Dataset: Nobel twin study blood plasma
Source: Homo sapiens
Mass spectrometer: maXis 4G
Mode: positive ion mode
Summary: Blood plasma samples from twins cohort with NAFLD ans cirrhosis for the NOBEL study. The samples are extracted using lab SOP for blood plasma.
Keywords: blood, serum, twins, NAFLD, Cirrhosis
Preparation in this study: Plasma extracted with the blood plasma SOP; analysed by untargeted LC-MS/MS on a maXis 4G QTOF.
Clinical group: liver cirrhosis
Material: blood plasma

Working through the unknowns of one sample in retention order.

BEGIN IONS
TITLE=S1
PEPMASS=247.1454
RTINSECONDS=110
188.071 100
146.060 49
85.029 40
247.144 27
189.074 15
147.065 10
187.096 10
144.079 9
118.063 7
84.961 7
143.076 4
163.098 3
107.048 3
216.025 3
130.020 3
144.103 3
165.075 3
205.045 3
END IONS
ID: The ion is C14H19N2O2+. A better scan would help confirm this. Confidence 0.97.
Peak formulas, by exact mass: m/z 85.029 C4H5O2+ | m/z 146.060 C9H8NO+ | m/z 188.071 C11H10NO2+ loss of C3H9N | m/z 247.144 C14H19N2O2+ precursor

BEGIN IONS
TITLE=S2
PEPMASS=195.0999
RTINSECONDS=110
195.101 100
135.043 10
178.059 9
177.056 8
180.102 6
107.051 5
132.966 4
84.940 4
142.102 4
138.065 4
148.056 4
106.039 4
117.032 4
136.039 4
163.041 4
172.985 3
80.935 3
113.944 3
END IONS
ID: Ion formula probably C9H16NaO3+.

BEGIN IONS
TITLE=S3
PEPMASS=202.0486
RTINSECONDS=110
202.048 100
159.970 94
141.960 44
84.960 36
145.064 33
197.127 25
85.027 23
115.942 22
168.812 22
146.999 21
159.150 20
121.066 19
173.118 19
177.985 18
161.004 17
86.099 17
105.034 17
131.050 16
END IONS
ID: Ion formula probably C9H9NNaO3+. Another ion of the same compound would help confirm this. Some main peaks are unassigned, so the spectrum may be mixed.

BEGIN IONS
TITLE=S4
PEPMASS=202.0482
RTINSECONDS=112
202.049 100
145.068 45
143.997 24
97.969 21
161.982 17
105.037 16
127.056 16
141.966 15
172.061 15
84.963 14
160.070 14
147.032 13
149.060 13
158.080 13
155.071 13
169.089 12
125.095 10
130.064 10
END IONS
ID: The ion is C9H9NNaO3+. Another ion of the same compound would help confirm this. Some main peaks are unassigned, so the spectrum may be mixed.

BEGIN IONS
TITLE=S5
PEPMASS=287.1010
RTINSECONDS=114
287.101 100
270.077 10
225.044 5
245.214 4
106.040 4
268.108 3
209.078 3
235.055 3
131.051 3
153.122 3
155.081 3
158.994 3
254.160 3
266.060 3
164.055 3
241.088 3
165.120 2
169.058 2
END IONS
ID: Ion formula probably C13H16N2NaO4+. A better scan would help confirm this.

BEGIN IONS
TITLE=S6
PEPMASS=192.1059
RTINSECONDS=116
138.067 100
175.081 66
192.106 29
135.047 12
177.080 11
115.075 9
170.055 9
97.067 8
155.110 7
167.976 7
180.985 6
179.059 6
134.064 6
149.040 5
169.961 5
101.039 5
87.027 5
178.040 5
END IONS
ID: The ion is C8H18NO2S+. A better scan would help confirm this.

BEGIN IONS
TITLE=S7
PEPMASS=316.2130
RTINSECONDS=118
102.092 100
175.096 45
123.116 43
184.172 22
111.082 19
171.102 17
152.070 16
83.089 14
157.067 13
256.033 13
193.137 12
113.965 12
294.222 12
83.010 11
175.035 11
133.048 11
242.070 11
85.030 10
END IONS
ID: Neutral losses: C5H8O4 to 184.172. Small ions: 111.082 C7H11O+, 102.092 C5H12NO+.

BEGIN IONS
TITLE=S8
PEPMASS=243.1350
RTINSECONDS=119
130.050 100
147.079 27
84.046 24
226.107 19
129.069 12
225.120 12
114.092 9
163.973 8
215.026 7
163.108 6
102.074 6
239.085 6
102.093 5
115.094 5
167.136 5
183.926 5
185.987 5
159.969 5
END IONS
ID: C11H19N2O4+; most likely C11H18N2O4 as [M+H]+. No structure assigned. Class: Carboxylic acids and derivatives. Confidence 0.80.
Peak formulas, by exact mass: m/z 114.092 C6H12NO+ | m/z 130.050 C5H8NO3+ | m/z 163.108 C6H15N2O3+ loss of C5H4O

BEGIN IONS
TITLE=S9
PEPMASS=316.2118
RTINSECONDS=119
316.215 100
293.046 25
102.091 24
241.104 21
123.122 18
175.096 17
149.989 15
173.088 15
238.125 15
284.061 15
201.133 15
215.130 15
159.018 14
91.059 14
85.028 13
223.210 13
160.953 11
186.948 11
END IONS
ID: Ion formula probably C16H30NO5+. A better scan would help confirm this.

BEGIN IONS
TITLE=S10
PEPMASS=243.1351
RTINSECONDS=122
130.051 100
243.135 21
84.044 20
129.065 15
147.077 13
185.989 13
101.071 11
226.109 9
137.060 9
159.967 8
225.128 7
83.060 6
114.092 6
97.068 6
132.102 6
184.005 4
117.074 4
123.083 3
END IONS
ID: C11H19N2O4+; most likely C11H18N2O4 as [M+H]+. No structure assigned. Class: Carboxylic acids and derivatives. Confidence 0.70.
Peak formulas, by exact mass: m/z 84.044 C4H6NO+ | m/z 101.071 C4H9N2O+ | m/z 114.092 C6H12NO+ | m/z 130.051 C5H8NO3+ | m/z 132.102 C6H14NO2+ | m/z 137.060 C8H9O2+ | m/z 147.077 C5H11N2O3+ loss of C6H8O | m/z 226.109 C11H16NO4+ loss of NH3 | m/z 243.135 C11H19N2O4+ precursor

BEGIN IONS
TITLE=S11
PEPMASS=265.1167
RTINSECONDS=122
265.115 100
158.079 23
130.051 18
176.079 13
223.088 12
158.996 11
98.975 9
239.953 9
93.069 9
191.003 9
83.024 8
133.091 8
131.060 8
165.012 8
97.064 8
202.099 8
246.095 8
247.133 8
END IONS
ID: Small ions: 131.060 C8H7N2+, 130.051 C5H8NO3+, 83.024 C3H3N2O+.

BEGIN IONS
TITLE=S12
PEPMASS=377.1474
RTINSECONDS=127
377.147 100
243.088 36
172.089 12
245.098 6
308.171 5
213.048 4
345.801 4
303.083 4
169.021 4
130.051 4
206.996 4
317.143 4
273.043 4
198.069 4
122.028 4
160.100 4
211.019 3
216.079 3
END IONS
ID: [M+H]+ of C17H20N4O6; best candidate, uncertain: Riboflavin, Cc1cc2nc3c(=O)[nH]c(=O)nc-3n(CC(O)C(O)C(O)CO)c2cc1C. Class: Pteridines and derivatives. Confidence 0.58.
Possible structures for C17H20N4O6 [M+H]+ (probability): Riboflavin, Cc1cc2nc3c(=O)[nH]c(=O)nc-3n(CC(O)C(O)C(O)CO)c2cc1C 0.58 | Cc1ccc2c(nc3c(=O)[nH]c(=O)nc-3n2CC(O)C(O)C(O)CO)c1C 0.05 | other 0.37
Peak formulas, by exact mass: m/z 130.051 C5H8NO3+ | m/z 172.089 C12H12O+• | m/z 198.069 C13H10O2+• | m/z 377.147 C17H21N4O6+ precursor

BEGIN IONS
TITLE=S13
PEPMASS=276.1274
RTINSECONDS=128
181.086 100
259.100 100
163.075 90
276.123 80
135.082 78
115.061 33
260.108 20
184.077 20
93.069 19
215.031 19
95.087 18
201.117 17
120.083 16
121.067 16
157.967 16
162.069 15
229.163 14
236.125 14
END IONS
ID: Small ions: 95.087 C7H11+.

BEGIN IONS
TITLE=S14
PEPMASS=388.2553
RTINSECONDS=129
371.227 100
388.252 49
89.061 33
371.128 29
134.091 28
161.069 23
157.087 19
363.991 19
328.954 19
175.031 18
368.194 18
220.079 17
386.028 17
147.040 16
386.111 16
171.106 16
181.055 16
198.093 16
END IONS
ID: The ion is C16H38NO9+. A better scan would help confirm this. Some main peaks are unassigned, so the spectrum may be mixed.

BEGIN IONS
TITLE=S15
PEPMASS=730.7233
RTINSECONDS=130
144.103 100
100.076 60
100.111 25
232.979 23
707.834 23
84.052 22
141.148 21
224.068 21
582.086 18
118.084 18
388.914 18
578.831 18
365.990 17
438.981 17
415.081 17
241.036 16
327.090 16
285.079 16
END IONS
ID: Small ions: 144.103 C7H14NO2+.

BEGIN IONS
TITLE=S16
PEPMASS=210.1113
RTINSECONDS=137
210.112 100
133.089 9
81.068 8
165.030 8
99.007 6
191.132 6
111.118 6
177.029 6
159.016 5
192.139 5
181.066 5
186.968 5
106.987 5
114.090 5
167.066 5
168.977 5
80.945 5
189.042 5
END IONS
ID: Ion formula probably C9H17NNaO3+. A better scan would help confirm this.

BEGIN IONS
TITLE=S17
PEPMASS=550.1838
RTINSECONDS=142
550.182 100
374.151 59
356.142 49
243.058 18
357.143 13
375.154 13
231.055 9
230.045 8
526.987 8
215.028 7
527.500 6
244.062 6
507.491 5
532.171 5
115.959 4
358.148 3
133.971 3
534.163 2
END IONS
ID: Neutral losses: C6H8O6 to 374.151. Tentative formulas, best first: C28H28N3O9+, score 0.25.

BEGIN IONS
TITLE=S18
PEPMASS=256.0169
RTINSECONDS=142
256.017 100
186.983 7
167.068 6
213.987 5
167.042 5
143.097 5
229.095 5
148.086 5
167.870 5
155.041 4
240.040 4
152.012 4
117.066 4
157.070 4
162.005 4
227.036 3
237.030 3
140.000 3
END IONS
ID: Ion formula probably C9H8Cl2N5+. A better scan would help confirm this.

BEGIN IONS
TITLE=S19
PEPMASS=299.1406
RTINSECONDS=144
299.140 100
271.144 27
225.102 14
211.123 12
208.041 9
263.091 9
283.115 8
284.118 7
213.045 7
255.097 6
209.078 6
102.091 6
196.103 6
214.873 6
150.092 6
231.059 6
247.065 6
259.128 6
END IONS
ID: Ion formula probably C17H19N2O3+.

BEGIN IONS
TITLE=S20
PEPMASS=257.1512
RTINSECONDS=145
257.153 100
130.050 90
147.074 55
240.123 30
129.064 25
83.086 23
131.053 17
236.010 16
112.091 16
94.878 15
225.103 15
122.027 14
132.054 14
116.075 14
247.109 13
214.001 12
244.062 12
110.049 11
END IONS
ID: Small ions: 130.050 C5H8NO3+, 83.086 C6H11+.

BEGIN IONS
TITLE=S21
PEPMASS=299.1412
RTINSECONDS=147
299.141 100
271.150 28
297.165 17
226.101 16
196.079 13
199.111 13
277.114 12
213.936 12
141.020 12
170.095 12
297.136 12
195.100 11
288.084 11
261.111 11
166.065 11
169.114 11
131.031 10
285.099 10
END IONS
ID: Ion formula probably C17H19N2O3+. A better scan would help confirm this.

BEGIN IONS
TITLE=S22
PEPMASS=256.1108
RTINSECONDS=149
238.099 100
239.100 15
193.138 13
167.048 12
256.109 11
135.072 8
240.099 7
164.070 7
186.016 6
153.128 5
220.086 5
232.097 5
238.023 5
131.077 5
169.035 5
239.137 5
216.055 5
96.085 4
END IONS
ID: [M+H]+ of C13H18ClNO2; best candidate, uncertain: hydroxybupropion, CC(NC(C)(C)CO)C(=O)c1cccc(Cl)c1. Confidence 0.58.
Possible structures for C13H18ClNO2 [M+H]+ (probability): hydroxybupropion, CC(NC(C)(C)CO)C(=O)c1cccc(Cl)c1 0.58 | Radafaxine, CC1NC(C)(C)COC1(O)c1cccc(Cl)c1 0.16 | other 0.26
Peak formulas, by exact mass: m/z 153.128 C10H17O+ | m/z 238.099 C13H17ClNO+ loss of H2O | m/z 256.109 C13H19ClNO2+ precursor

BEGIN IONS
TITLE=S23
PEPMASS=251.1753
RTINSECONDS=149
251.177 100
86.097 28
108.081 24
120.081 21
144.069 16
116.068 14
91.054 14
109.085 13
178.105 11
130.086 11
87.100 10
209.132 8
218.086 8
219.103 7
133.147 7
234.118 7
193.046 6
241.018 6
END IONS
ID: Ion formula probably C14H23N2O2+.

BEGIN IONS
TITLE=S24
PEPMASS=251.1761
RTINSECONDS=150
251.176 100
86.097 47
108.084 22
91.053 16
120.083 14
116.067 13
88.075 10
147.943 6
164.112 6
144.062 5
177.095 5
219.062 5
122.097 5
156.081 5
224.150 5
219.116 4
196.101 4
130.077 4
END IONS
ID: The ion is C14H23N2O2+.

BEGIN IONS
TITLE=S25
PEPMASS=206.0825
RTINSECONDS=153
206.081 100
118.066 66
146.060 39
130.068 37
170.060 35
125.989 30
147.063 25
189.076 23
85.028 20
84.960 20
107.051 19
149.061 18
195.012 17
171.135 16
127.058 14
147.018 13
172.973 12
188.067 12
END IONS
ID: [M+H]+ of C11H11NO3; best candidate, uncertain: Indolelactic acid, O=C(O)C(O)Cc1c[nH]c2ccccc12.
